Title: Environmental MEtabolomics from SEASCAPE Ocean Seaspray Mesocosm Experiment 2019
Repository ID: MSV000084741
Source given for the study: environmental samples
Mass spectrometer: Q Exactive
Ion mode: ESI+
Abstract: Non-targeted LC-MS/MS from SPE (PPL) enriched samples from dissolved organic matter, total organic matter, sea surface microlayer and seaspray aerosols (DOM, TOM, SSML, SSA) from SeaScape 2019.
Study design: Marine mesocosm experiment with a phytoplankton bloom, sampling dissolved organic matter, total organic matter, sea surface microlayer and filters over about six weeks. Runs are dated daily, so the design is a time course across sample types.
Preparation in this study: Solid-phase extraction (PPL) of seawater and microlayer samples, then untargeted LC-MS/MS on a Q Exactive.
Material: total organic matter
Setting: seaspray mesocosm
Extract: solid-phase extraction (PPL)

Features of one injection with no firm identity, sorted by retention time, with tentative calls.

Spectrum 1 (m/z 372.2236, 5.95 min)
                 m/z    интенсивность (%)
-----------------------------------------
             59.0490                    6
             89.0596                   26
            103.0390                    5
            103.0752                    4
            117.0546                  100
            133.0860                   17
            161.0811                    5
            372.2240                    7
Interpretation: [M+NH4]+ of C15H30O9, probably COC(=O)COCCOCCOCCOCCOCCOCCO.
Candidates for C15H30O9 [M+NH4]+, with the chance of each: COC(=O)COCCOCCOCCOCCOCCOCCO: 73% | O=C(O)CCOCCOCCOCCOCCOCCOCCO: 5% | something else: 22%

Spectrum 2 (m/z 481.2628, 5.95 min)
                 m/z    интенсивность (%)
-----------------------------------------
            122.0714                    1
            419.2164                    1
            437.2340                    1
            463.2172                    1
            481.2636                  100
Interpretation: Best ion formula, uncertain: C20H42NaO11+. This scan alone may not settle the call.

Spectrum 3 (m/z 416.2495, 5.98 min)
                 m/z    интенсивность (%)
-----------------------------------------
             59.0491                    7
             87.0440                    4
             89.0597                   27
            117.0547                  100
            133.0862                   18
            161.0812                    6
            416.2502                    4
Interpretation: Fragments: 133.0862 C6H13O3+, 117.0547 C5H9O3+, 89.0597 C4H9O2+, 59.0491 C3H7O+. [M+NH4]+ of C17H34O10, probably COC(=O)COCCOCCOCCOCCOCCOCCOCCO. Likely class: Carboxylic acids and derivatives.
Candidates for C17H34O10 [M+NH4]+, with the chance of each: COC(=O)COCCOCCOCCOCCOCCOCCOCCO: 70% | O=C(O)CCOCCOCCOCCOCCOCCOCCOCCO: 4% | something else: 26%

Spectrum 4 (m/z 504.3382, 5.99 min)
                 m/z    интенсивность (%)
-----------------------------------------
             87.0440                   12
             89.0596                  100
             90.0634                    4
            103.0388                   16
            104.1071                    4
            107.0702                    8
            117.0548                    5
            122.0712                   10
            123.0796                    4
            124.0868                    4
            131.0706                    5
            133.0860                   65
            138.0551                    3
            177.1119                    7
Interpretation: Fragment formulas: 177.1119 C8H17O4+, 133.0860 C6H13O3+, 107.0702 C4H11O3+, 103.0388 C4H7O3+, 89.0596 C4H9O2+, 87.0440 C4H7O2+. Likely formula C22H46O11 ([M+NH4]+, ion C22H50NO11+).
Candidates for C22H46O11 [M+NH4]+, with the chance of each: CCOCCOCCOCCOCCOCCOCCOCCOCCOCCOCCO: 10% | OCCOCCOCCOCCOCCCCOCCOCCOCCOCCOCCO: 7% | something else: 83%

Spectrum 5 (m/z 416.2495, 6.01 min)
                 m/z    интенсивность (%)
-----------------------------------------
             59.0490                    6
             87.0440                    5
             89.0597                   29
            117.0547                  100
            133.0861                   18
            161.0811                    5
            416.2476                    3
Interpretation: Main product ions: 133.0861 C6H13O3+, 117.0547 C5H9O3+, 89.0597 C4H9O2+. [M+NH4]+ of C17H34O10, probably COC(=O)COCCOCCOCCOCCOCCOCCOCCO.
Candidates for C17H34O10 [M+NH4]+, with the chance of each: COC(=O)COCCOCCOCCOCCOCCOCCOCCO: 70% | O=C(O)CCOCCOCCOCCOCCOCCOCCOCCO: 4% | something else: 26%

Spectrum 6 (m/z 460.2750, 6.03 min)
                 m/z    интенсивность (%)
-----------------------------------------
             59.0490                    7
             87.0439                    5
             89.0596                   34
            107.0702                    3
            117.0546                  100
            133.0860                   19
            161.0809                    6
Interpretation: Peaks explained: 133.0860 C6H13O3+, 117.0546 C5H9O3+, 89.0596 C4H9O2+, 59.0490 C3H7O+. [M+NH4]+ of C19H38O11, probably COC(=O)COCCOCCOCCOCCOCCOCCOCCOCCO.
Candidates for C19H38O11 [M+NH4]+, with the chance of each: COC(=O)COCCOCCOCCOCCOCCOCCOCCOCCO: 73% | O=C(O)CCOCCOCCOCCOCCOCCOCCOCCOCCO: 5% | something else: 22%

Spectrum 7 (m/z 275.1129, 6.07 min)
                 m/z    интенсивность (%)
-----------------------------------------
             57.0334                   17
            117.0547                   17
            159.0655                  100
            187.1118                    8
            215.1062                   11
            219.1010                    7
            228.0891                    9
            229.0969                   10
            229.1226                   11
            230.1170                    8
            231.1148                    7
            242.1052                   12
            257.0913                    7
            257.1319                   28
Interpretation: Assigned ions: 159.0655 C7H11O4+, 57.0334 C3H5O+. Best ion formula, uncertain: C12H19O7+.
Candidates for C12H18O7 [M+H]+, with the chance of each: 2,3-diacetyloxypropyl 4-oxopentanoate, CC(=O)CCC(=O)OCC(COC(C)=O)OC(C)=O: 20% | CC(=O)CCC(=O)OC(COC(C)=O)COC(C)=O (in silico): 9% | something else: 71%

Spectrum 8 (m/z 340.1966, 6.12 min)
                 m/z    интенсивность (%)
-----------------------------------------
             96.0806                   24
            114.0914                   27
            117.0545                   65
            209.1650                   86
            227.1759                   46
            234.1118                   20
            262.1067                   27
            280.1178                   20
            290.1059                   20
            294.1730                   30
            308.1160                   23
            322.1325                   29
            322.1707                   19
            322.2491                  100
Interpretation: By mass alone: 117.0545 C5H9O3+, 114.0914 C6H12NO+, 96.0806 C6H10N+.

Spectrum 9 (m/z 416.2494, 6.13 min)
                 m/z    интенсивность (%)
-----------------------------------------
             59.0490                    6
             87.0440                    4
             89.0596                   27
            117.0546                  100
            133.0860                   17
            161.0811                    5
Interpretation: Fragments: 133.0860 C6H13O3+, 117.0546 C5H9O3+, 89.0596 C4H9O2+. [M+NH4]+ of C17H34O10, probably COC(=O)COCCOCCOCCOCCOCCOCCOCCO. Likely class: Carboxylic acids and derivatives.
Candidates for C17H34O10 [M+NH4]+, with the chance of each: COC(=O)COCCOCCOCCOCCOCCOCCOCCO: 70% | O=C(O)CCOCCOCCOCCOCCOCCOCCOCCO: 4% | something else: 26%

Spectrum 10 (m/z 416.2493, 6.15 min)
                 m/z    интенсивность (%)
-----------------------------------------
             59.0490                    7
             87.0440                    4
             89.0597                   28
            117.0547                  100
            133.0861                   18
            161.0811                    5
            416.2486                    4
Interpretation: Fragment formulas: 117.0547 C5H9O3+, 89.0597 C4H9O2+. [M+NH4]+ of C17H34O10, probably COC(=O)COCCOCCOCCOCCOCCOCCOCCO.
Candidates for C17H34O10 [M+NH4]+, with the chance of each: COC(=O)COCCOCCOCCOCCOCCOCCOCCO: 70% | O=C(O)CCOCCOCCOCCOCCOCCOCCOCCO: 4% | something else: 26%

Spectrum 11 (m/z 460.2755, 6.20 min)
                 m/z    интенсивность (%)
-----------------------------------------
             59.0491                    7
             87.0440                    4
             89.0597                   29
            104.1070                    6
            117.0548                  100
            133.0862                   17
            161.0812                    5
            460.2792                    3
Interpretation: Peaks explained: 117.0548 C5H9O3+, 89.0597 C4H9O2+. [M+NH4]+ of C19H38O11, probably COC(=O)COCCOCCOCCOCCOCCOCCOCCOCCO. Likely class: Carboxylic acids and derivatives.
Candidates for C19H38O11 [M+NH4]+, with the chance of each: COC(=O)COCCOCCOCCOCCOCCOCCOCCOCCO: 73% | O=C(O)CCOCCOCCOCCOCCOCCOCCOCCOCCO: 5% | something else: 22%

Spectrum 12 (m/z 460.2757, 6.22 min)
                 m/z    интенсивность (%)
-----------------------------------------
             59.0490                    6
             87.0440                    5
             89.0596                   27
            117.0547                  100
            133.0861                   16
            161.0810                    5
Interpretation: Main product ions: 117.0547 C5H9O3+, 89.0596 C4H9O2+. [M+NH4]+ of C19H38O11, probably COC(=O)COCCOCCOCCOCCOCCOCCOCCOCCO. Likely class: Carboxylic acids and derivatives.
Candidates for C19H38O11 [M+NH4]+, with the chance of each: COC(=O)COCCOCCOCCOCCOCCOCCOCCOCCO: 73% | O=C(O)CCOCCOCCOCCOCCOCCOCCOCCOCCO: 5% | something else: 22%

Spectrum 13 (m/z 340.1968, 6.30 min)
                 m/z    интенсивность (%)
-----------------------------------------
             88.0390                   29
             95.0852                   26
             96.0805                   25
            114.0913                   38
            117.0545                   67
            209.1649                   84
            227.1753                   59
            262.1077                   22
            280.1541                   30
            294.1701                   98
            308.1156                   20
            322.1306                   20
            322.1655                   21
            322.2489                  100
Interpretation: By mass alone: 117.0545 C5H9O3+, 114.0913 C6H12NO+, 96.0805 C6H10N+, 95.0852 C7H11+, 88.0390 C3H6NO2+.

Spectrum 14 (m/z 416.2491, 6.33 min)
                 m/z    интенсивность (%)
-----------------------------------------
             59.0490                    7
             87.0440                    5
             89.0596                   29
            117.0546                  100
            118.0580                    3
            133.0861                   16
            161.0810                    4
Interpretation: Main product ions: 133.0861 C6H13O3+, 117.0546 C5H9O3+, 89.0596 C4H9O2+. [M+NH4]+ of C17H34O10, probably COC(=O)COCCOCCOCCOCCOCCOCCOCCO.
Candidates for C17H34O10 [M+NH4]+, with the chance of each: COC(=O)COCCOCCOCCOCCOCCOCCOCCO: 70% | O=C(O)CCOCCOCCOCCOCCOCCOCCOCCO: 4% | something else: 26%

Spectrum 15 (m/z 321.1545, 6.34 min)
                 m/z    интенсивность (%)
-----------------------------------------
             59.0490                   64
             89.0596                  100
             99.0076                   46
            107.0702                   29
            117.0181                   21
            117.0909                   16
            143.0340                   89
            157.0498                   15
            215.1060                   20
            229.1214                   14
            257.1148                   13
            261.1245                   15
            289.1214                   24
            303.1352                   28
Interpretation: By mass alone: 157.0498 C7H9O4+, 143.0340 C6H7O4+, 117.0909 C6H13O2+, 107.0702 C4H11O3+, 99.0076 C4H3O3+, 89.0596 C4H9O2+, 59.0490 C3H7O+. Often a marker: 89.0596 (polyethylene glycol unit); isomers are possible.

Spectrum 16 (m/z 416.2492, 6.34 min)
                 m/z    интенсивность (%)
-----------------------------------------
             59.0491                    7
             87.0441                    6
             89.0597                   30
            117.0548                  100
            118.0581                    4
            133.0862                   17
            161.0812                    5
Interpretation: Fragment formulas: 117.0548 C5H9O3+, 89.0597 C4H9O2+. [M+NH4]+ of C17H34O10, probably COC(=O)COCCOCCOCCOCCOCCOCCOCCO. Likely class: Carboxylic acids and derivatives.
Candidates for C17H34O10 [M+NH4]+, with the chance of each: COC(=O)COCCOCCOCCOCCOCCOCCOCCO: 70% | O=C(O)CCOCCOCCOCCOCCOCCOCCOCCO: 4% | something else: 26%

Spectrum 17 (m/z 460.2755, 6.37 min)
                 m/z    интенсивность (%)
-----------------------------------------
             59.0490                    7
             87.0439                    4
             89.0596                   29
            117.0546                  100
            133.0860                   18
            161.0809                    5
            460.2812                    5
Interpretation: [M+NH4]+ of C19H38O11, probably COC(=O)COCCOCCOCCOCCOCCOCCOCCOCCO.
Candidates for C19H38O11 [M+NH4]+, with the chance of each: COC(=O)COCCOCCOCCOCCOCCOCCOCCOCCO: 74% | O=C(O)CCOCCOCCOCCOCCOCCOCCOCCOCCO: 5% | something else: 21%

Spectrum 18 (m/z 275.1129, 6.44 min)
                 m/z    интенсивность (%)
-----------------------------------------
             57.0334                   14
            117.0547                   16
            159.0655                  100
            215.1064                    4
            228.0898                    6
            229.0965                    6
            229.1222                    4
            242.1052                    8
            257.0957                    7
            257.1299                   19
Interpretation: Fragments: 159.0655 C7H11O4+, 117.0547 C5H9O3+, 57.0334 C3H5O+. Best ion formula, uncertain: C12H19O7+.
Candidates for C12H18O7 [M+H]+, with the chance of each: 2,3-diacetyloxypropyl 4-oxopentanoate, CC(=O)CCC(=O)OCC(COC(C)=O)OC(C)=O: 9% | CC(=O)CCC(=O)OC(COC(C)=O)COC(C)=O (in silico): 8% | something else: 83%

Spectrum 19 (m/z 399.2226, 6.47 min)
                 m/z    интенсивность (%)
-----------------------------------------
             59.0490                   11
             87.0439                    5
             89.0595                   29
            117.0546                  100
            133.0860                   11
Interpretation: Fragments: 133.0860 C6H13O3+, 117.0546 C5H9O3+, 89.0595 C4H9O2+, 59.0490 C3H7O+. Tentatively COC(=O)COCCOCCOCCOCCOCCOCCOCCO (C17H34O10, [M+H]+).
Candidates for C17H34O10 [M+H]+, with the chance of each: COC(=O)COCCOCCOCCOCCOCCOCCOCCO: 60% | O=C(O)CCOCCOCCOCCOCCOCCOCCOCCO: 5% | something else: 35%

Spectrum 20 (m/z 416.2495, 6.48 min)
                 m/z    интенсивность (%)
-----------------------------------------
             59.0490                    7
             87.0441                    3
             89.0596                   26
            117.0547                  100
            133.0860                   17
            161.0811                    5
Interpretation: Fragments: 133.0860 C6H13O3+, 117.0547 C5H9O3+, 89.0596 C4H9O2+. [M+NH4]+ of C17H34O10, probably COC(=O)COCCOCCOCCOCCOCCOCCOCCO.
Candidates for C17H34O10 [M+NH4]+, with the chance of each: COC(=O)COCCOCCOCCOCCOCCOCCOCCO: 70% | O=C(O)CCOCCOCCOCCOCCOCCOCCOCCO: 4% | something else: 26%

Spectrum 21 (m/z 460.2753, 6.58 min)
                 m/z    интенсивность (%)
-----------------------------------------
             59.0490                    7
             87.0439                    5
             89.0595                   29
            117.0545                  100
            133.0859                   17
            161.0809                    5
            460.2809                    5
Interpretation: [M+NH4]+ of C19H38O11, probably COC(=O)COCCOCCOCCOCCOCCOCCOCCOCCO.
Candidates for C19H38O11 [M+NH4]+, with the chance of each: COC(=O)COCCOCCOCCOCCOCCOCCOCCOCCO: 73% | O=C(O)CCOCCOCCOCCOCCOCCOCCOCCOCCO: 5% | something else: 22%

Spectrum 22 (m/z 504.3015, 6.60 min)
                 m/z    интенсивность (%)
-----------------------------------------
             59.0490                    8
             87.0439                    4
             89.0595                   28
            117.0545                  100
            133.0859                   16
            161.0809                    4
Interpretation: Peaks explained: 133.0859 C6H13O3+, 117.0545 C5H9O3+, 89.0595 C4H9O2+, 59.0490 C3H7O+. [M+NH4]+ of C21H42O12, probably COC(=O)COCCOCCOCCOCCOCCOCCOCCOCCOCCO. Likely class: Carboxylic acids and derivatives.
Candidates for C21H42O12 [M+NH4]+, with the chance of each: COC(=O)COCCOCCOCCOCCOCCOCCOCCOCCOCCO: 79% | something else: 21%

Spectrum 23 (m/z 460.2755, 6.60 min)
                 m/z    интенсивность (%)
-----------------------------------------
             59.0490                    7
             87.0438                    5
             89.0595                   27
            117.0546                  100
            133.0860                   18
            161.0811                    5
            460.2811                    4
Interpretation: Assigned ions: 133.0860 C6H13O3+, 117.0546 C5H9O3+, 89.0595 C4H9O2+, 59.0490 C3H7O+. [M+NH4]+ of C19H38O11, probably COC(=O)COCCOCCOCCOCCOCCOCCOCCOCCO.
Candidates for C19H38O11 [M+NH4]+, with the chance of each: COC(=O)COCCOCCOCCOCCOCCOCCOCCOCCO: 73% | O=C(O)CCOCCOCCOCCOCCOCCOCCOCCOCCO: 5% | something else: 22%

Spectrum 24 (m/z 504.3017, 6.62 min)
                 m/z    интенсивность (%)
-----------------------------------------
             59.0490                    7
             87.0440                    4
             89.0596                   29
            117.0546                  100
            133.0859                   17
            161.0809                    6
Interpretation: Assigned ions: 133.0859 C6H13O3+, 117.0546 C5H9O3+, 89.0596 C4H9O2+, 59.0490 C3H7O+. [M+NH4]+ of C21H42O12, probably COC(=O)COCCOCCOCCOCCOCCOCCOCCOCCOCCO.
Candidates for C21H42O12 [M+NH4]+, with the chance of each: COC(=O)COCCOCCOCCOCCOCCOCCOCCOCCOCCO: 79% | something else: 21%

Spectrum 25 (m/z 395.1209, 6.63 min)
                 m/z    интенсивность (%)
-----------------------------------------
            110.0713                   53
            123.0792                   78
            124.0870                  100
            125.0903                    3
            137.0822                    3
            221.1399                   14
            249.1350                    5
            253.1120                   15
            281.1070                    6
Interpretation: By mass alone: 124.0870 C6H10N3+, 110.0713 C5H8N3+. Often a marker: 110.0713 (histidine immonium); isomers are possible. Tentative formulas, best first: C17H23N4O3S2+ 0.40.

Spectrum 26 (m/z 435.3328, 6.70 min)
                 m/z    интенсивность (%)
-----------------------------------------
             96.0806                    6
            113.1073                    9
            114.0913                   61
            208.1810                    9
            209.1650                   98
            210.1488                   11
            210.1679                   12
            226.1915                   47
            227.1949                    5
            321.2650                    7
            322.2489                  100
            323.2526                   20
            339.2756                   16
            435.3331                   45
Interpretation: Fragments: 322.2489 C18H32N3O2+, 226.1915 C12H24N3O+, 209.1650 C12H21N2O+, 114.0913 C6H12NO+. Best ion formula, uncertain: C24H43N4O3+.

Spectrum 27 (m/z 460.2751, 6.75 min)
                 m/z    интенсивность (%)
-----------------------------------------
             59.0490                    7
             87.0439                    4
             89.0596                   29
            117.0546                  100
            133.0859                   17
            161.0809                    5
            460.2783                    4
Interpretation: Fragments: 161.0809 C7H13O4+, 133.0859 C6H13O3+, 117.0546 C5H9O3+, 89.0596 C4H9O2+, 87.0439 C4H7O2+, 59.0490 C3H7O+. [M+NH4]+ of C19H38O11, probably COC(=O)COCCOCCOCCOCCOCCOCCOCCOCCO.
Candidates for C19H38O11 [M+NH4]+, with the chance of each: COC(=O)COCCOCCOCCOCCOCCOCCOCCOCCO: 73% | O=C(O)CCOCCOCCOCCOCCOCCOCCOCCOCCO: 5% | something else: 22%

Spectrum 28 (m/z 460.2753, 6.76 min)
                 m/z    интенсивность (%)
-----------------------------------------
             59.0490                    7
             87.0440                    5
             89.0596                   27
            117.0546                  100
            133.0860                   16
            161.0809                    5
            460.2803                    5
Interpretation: Assigned ions: 117.0546 C5H9O3+, 89.0596 C4H9O2+. [M+NH4]+ of C19H38O11, probably COC(=O)COCCOCCOCCOCCOCCOCCOCCOCCO.
Candidates for C19H38O11 [M+NH4]+, with the chance of each: COC(=O)COCCOCCOCCOCCOCCOCCOCCOCCO: 73% | O=C(O)CCOCCOCCOCCOCCOCCOCCOCCOCCO: 5% | something else: 22%

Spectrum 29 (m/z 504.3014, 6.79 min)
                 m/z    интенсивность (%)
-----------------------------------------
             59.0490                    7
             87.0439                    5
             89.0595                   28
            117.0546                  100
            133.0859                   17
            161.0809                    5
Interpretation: Main product ions: 133.0859 C6H13O3+, 117.0546 C5H9O3+, 89.0595 C4H9O2+. [M+NH4]+ of C21H42O12, probably COC(=O)COCCOCCOCCOCCOCCOCCOCCOCCOCCO. Likely class: Carboxylic acids and derivatives.
Candidates for C21H42O12 [M+NH4]+, with the chance of each: COC(=O)COCCOCCOCCOCCOCCOCCOCCOCCOCCO: 79% | something else: 21%
